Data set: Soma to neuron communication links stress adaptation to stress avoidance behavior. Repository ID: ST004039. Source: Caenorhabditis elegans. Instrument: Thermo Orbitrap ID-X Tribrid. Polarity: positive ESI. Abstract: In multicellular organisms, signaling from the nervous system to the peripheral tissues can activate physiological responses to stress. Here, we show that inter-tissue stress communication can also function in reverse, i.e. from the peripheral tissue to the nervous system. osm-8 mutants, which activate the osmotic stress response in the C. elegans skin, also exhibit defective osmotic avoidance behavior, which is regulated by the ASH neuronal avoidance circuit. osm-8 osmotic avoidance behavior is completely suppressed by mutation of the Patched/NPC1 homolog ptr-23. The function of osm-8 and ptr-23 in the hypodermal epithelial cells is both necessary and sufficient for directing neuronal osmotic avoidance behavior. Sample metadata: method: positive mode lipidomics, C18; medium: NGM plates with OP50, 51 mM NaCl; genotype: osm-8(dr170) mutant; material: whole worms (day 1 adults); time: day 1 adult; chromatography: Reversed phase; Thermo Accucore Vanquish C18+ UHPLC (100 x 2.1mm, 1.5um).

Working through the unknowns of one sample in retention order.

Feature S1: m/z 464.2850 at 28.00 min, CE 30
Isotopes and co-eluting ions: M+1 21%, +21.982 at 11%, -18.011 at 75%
strong (>30%): 97.0650 [C6H9O+] 99.0439 [C5H7O2+] 107.1217 123.0801 [C8H11O+] 161.7995 377.8397
Annotation: Likely formula C22H38O9 ([M+NH4]+, ion C22H42NO9+). This scan alone may not settle the call.

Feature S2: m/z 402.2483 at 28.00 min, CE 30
strong (>30%): 88.1120 [C5H14N+] 90.0057 93.9525 102.1274 [C6H16N+] 143.0485 [C10H7O+] 286.8553 316.3726
Annotation: Best ion formula, uncertain: C20H36NO7+. This scan alone may not settle the call. The spectrum may be mixed.

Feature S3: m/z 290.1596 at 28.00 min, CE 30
strong (>30%): 127.0746 [C7H11O2+ (loss of C6H13NO4)] 169.0853 [C9H13O3+ (loss of C4H11NO3)]
medium (5-30%): 101.0595 [C5H9O2+ (loss of C8H15NO4)] 113.0590 [C6H9O2+ (loss of C7H15NO4)] 139.1126 154.1229 [C9H16NO+ (loss of C4H8O5)] 167.1065 [C10H15O2+ (loss of C3H9NO4)]
Annotation: Likely formula C13H20O6 ([M+NH4]+, ion C13H24NO6+). The spectrum may be mixed.

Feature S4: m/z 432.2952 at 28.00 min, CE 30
strong (>30%): 74.0965 [C4H12N+] 88.1119 [C5H14N+]
medium (5-30%): 59.0603 75.8983 102.1268 [C6H16N+] 140.0086 271.0695 275.1002
Annotation: Best ion formula, uncertain: C22H42NO7+. The spectrum may be mixed.
Structure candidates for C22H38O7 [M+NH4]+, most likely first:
- Ascorbyl palmitate, CCCCCCCCCCCCCCCC(=O)OCC(O)C1OC(=O)C(O)=C1O 14%
- not listed 86%

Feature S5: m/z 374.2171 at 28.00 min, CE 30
strong (>30%): 59.0602 74.0965 [C4H12N+] 88.1120 [C5H14N+] 99.0447 [C5H7O2+] 102.1281 [C6H16N+] 113.0595 [C6H9O2+]
Annotation: Best ion formula, uncertain: C18H32NO7+. This scan alone may not settle the call. The spectrum may be mixed.

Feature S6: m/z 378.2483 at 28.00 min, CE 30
strong (>30%): 57.0334 [C3H5O+] 59.0489 [C3H7O+] 74.0964 97.0646 [C6H9O+] 99.0439 [C5H7O2+] 113.0601 [C6H9O2+] 142.0992
Annotation: Best ion formula, uncertain: C18H36NO7+. The spectrum may be mixed.

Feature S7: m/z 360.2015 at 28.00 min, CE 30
strong (>30%): 59.0603 74.0962 [C4H12N+] 88.1118 [C5H14N+] 99.0440 [C5H7O2+] 142.0043 309.0375
Annotation: Best ion formula, uncertain: C17H30NO7+. The spectrum may be mixed.

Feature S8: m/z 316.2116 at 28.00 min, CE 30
strong (>30%): 88.9029 102.0911 [C5H12NO+] 111.0439 [C6H7O2+] 111.0800 [C7H11O+]
Annotation: Best ion formula, uncertain: C16H30NO5+. The spectrum may be mixed.

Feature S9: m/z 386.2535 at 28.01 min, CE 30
strong (>30%): 58.9227 88.1117 [C5H14N+] 102.1275 [C6H16N+] 376.1761
medium (5-30%): 85.9900 237.1282
Annotation: Best ion formula, uncertain: C20H36NO6+. The spectrum may be mixed.

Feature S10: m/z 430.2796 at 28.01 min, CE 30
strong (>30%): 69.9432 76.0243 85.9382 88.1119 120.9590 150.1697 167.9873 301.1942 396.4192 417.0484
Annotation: Best ion formula, uncertain: C22H40NO7+. This ion alone may not settle the call. Much of the strong signal is not assigned to this ion. The spectrum may be mixed.

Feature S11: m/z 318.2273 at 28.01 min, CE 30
strong (>30%): 97.0645 [C6H9O+] 99.0443 [C5H7O2+] 101.0595 [C5H9O2+] 113.0599 [C6H9O2+] 115.0755 [C6H11O2+] 123.0804 [C8H11O+ (loss of C8H21NO4)] 157.0866 [C8H13O3+ (loss of C8H19NO2)]
medium (5-30%): 50.8977 202.2240 252.9732 298.9652
Annotation: Best ion formula, uncertain: C16H32NO5+. The spectrum may be mixed.

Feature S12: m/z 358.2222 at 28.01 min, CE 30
strong (>30%): 64.9449 67.0925 74.0964 [C4H12N+] 88.1122 [C5H14N+] 106.0413 [C7H6O+•]
Annotation: Best ion formula, uncertain: C18H32NO6+. This scan alone may not settle the call. The spectrum may be mixed.

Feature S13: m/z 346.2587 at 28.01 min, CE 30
strong (>30%): 74.0965 [C4H12N+] 87.9927 88.1123 [C5H14N+] 99.0441 [C5H7O2+] 113.0600 [C6H9O2+] 251.1677
Annotation: Best ion formula, uncertain: C18H36NO5+. This scan alone may not settle the call. The spectrum may be mixed.

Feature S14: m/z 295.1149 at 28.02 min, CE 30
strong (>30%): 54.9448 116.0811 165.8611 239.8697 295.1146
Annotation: Ion formula C13H20NaO6+; adduct and structure open. This ion alone may not settle the call. The spectrum may be mixed.

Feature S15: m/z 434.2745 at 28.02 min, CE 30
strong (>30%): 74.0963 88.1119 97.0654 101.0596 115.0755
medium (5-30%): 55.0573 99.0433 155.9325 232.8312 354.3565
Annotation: Candidate ion formulas, none certain: C21H40NO8+ (48% of fragment height). Under C21H40NO8+: main product ions: 115.0755 C6H11O2+, 101.0596 C5H9O2+, 99.0433 C5H7O2+, 97.0654 C6H9O+. The spectrum may be mixed.

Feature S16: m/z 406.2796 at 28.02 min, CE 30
strong (>30%): 88.1120 [C5H14N+] 97.0648 [C6H9O+] 169.0870 213.7621
Annotation: Best ion formula, uncertain: C20H40NO7+. This scan alone may not settle the call. The spectrum may be mixed.

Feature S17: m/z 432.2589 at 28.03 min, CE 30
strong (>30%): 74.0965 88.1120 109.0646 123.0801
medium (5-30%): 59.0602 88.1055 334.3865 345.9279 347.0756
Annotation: Small ions: 123.0801 C8H11O+, 109.0646 C7H9O+, 88.1120 C5H14N+, 74.0965 C4H12N+, 59.0602 C2H7N2+. The spectrum may be mixed.

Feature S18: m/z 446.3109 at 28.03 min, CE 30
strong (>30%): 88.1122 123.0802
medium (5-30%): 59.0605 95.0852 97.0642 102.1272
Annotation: Small ions: 123.0802 C8H11O+, 102.1272 C6H16N+, 97.0642 C6H9O+, 95.0852 C7H11+, 88.1122 C5H14N+, 59.0605 C2H7N2+. The spectrum may be mixed.

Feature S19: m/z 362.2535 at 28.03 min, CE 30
strong (>30%): 59.0604 73.0646 [C4H9O+] 74.0960 [C4H12N+] 95.0859 [C7H11+] 97.0645 [C6H9O+] 99.0441 [C5H7O2+] 104.9926 113.0592 [C6H9O2+] 123.0805 [C8H11O+]
Annotation: Best ion formula, uncertain: C18H36NO6+. The spectrum may be mixed.
